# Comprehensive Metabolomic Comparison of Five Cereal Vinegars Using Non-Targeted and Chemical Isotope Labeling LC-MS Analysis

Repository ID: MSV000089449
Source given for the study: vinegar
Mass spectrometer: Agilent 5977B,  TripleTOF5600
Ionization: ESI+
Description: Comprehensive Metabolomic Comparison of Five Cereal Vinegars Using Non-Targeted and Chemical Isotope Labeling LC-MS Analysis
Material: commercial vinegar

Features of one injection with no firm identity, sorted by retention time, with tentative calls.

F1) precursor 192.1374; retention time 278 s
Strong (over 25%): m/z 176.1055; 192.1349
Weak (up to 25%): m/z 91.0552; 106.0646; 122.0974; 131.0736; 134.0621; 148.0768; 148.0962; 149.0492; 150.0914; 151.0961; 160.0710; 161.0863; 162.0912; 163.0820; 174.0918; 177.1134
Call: Neutral losses: C3H6 to 150.0914. Small ions: 122.0974 C8H12N+, 91.0552 C7H7+.

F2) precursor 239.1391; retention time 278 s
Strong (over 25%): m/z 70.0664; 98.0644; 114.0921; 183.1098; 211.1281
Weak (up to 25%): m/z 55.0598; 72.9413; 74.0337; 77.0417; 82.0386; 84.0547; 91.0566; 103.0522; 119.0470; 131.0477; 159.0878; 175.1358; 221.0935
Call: Main product ions: 114.0921 C6H12NO+, 70.0664 C4H8N+. Tentative composition C12H19N2O3+.

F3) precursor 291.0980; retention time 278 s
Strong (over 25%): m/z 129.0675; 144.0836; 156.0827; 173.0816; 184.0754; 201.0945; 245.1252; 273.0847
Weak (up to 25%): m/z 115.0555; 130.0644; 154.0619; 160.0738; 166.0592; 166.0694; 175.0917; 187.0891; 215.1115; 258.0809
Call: Small ions: 115.0555 C9H7+.

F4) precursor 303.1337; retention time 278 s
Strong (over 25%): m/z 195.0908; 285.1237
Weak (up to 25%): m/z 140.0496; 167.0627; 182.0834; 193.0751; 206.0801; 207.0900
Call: Main product ions: 285.1237 C16H17N2O3+, 206.0801 C11H12NO3+, 195.0908 C13H11N2+, 193.0751 C13H9N2+, 140.0496 C10H6N+. [M+H]+ of C16H18N2O4; best candidate, uncertain: Aspergillspin B, OCC(O)C(O)CC(O)c1nccc2c1[nH]c1ccccc12. (p = 0.58).
Ranked candidates for C16H18N2O4 [M+H]+: Aspergillspin B, OCC(O)C(O)CC(O)c1nccc2c1[nH]c1ccccc12 (58%) | something else (42%)

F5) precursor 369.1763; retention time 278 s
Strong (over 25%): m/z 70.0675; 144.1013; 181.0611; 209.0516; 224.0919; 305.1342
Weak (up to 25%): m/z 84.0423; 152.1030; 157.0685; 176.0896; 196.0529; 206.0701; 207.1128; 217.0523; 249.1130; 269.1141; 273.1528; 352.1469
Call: Fragment formulas: 224.0919 C11H14NO4+, 209.0516 C4H9N4O6+, 181.0611 C8H9N2O3+, 144.1013 C7H14NO2+. Tentative composition C16H25N4O6+. (p = 0.57)

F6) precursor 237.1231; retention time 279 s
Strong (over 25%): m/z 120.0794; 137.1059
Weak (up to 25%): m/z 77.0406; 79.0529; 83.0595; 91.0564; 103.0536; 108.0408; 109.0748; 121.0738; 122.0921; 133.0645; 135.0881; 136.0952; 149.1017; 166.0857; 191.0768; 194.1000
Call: Tentative composition C12H17N2O3+. This ion alone may not settle the call.

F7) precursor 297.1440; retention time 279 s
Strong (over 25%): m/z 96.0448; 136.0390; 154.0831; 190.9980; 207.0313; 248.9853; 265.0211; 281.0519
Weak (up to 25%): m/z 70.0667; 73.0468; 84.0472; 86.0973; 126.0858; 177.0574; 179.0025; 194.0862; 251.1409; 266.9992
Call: Small ions: 86.0973 C5H12N+.

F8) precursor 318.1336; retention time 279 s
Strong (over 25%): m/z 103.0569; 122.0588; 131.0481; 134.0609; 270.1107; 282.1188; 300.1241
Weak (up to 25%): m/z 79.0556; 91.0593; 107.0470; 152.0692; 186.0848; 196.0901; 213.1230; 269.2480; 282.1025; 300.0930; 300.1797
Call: Neutral losses: H2O to 300.1241.

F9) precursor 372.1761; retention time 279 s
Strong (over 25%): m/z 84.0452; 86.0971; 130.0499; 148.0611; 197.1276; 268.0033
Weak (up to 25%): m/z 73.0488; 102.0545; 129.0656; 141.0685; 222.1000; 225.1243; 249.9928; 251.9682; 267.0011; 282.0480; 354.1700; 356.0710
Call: Peaks explained: 197.1276 C10H17N2O2+, 148.0611 C5H10NO4+, 86.0971 C5H12N+, 84.0452 C4H6NO+. C16H26N3O7+; most likely C16H25N3O7 as [M+H]+. No structure assigned. Class: Polypeptides. (p = 0.89).
Ranked candidates: CC(C)CC(NC(=O)C1CCC(=O)N1)C(=O)NC(CCC(=O)O)C(=O)O as [M+H]+ (in silico) (15%) | Glu-Leu-Glu, CC(C)CC(NC(=O)C(N)CCC(=O)O)C(=O)NC(CCC(=O)O)C(=O)O as [M+H-H2O]+ (10%) | something else (75%)

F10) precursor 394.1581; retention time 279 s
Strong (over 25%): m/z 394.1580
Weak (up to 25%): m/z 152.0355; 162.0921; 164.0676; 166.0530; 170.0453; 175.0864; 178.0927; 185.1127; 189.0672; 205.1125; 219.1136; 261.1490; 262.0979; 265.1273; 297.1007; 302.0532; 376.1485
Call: C16H25N3NaO7+; most likely C16H25N3O7 as [M+Na]+. No structure assigned. This ion alone may not settle the call. (p = 0.87)

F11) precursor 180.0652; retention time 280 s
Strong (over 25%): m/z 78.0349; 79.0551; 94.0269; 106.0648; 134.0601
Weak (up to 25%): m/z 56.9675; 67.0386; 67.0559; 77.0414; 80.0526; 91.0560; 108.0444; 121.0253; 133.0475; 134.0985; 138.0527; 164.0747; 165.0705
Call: Main product ions: 134.0601 C8H8NO+, 108.0444 C6H6NO+, 106.0648 C7H8N+, 79.0551 C6H7+, 78.0349 C5H4N+. C9H10NO3+; most likely C9H9NO3 as [M+H]+. No structure assigned. (p = 0.88).
Ranked candidates for C9H9NO3 [M+H]+: O=C(O)CCC(=O)c1cccnc1 (15%) | [CH-]=[NH+]C1=CC2OC2(C=CC(=O)O)C1 (12%) | 3-hydroxy-2,7-dimethylfuro[3,4-b]pyridin-5(7H)-one, Cc1nc2c(cc1O)C(=O)OC2C (6%) | something else (67%)

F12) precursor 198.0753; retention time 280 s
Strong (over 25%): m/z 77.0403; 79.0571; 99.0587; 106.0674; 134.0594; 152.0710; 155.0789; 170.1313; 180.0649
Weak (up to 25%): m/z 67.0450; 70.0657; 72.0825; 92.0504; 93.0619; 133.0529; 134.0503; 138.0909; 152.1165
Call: Fragments: 180.0649 C9H10NO3+, 152.0710 C8H10NO2+, 134.0594 C8H8NO+. Tentative composition C9H12NO4+. Some main peaks are unassigned, so the spectrum may be mixed.

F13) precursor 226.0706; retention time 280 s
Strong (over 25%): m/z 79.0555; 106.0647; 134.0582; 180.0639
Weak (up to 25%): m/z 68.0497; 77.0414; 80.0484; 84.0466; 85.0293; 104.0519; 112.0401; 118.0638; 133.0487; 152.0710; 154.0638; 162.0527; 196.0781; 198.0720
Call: Peaks explained: 152.0710 C8H10NO2+, 106.0647 C7H8N+. C10H12NO5+; most likely C10H11NO5 as [M+H]+. No structure assigned.

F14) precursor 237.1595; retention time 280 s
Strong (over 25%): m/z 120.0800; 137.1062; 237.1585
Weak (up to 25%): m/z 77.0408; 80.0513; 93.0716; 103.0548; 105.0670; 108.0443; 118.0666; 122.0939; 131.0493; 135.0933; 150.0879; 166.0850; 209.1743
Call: Tentative composition C13H21N2O2+. The call may need more than this one scan. (p = 0.81)

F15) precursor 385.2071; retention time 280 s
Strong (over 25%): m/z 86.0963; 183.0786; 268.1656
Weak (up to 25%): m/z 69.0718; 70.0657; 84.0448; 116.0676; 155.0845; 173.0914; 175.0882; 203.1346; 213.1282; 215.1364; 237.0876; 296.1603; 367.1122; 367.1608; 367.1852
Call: Tentative composition C17H29N4O6+. This ion alone may not settle the call. (p = 0.74)
